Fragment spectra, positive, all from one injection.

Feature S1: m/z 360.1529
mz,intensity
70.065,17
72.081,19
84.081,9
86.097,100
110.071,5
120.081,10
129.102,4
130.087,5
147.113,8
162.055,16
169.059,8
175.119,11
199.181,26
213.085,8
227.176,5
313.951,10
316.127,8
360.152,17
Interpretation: Fragments with one fitting formula: 147.113 C6H15N2O2+, 120.081 C8H10N+, 86.097 C5H12N+, 84.081 C5H10N+, 72.081 C4H10N+, 70.065 C4H8N+. Often a marker: 86.097 (leucine or isoleucine immonium), 70.065 (proline immonium); isomers are possible. It comes off at 98 s.

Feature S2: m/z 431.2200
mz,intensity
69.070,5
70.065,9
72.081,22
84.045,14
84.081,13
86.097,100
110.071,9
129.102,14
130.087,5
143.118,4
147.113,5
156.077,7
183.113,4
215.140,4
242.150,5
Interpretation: Fragments with one fitting formula: 156.077 C6H10N3O2+, 147.113 C6H15N2O2+, 130.087 C6H12NO2+, 129.102 C6H13N2O+, 110.071 C5H8N3+, 86.097 C5H12N+, 84.081 C5H10N+, 84.045 C4H6NO+, 72.081 C4H10N+, 70.065 C4H8N+. Often a marker: 86.097 (leucine or isoleucine immonium); isomers are possible. Candidate ion formulas, none certain: C19H32N6NaO2S+ (97% of fragment height). It comes off at 100 s.

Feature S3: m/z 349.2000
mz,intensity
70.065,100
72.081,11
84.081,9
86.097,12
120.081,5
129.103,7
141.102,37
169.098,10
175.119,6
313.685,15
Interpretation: Fragments with one fitting formula: 141.102 C7H13N2O+, 129.103 C6H13N2O+, 120.081 C8H10N+, 86.097 C5H12N+, 84.081 C5H10N+, 72.081 C4H10N+, 70.065 C4H8N+. Often a marker: 70.065 (proline immonium); isomers are possible. It comes off at 104 s.

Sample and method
Organism: Mus musculus
Mass spectrometer: Q Exactive
Preparation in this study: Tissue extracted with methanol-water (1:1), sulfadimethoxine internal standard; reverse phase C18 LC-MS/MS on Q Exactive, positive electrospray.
Extract: methanol-water (1:1)
Material: colon
Method: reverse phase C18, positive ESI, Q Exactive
Study: ABX 3D Mouse Plates 1-16
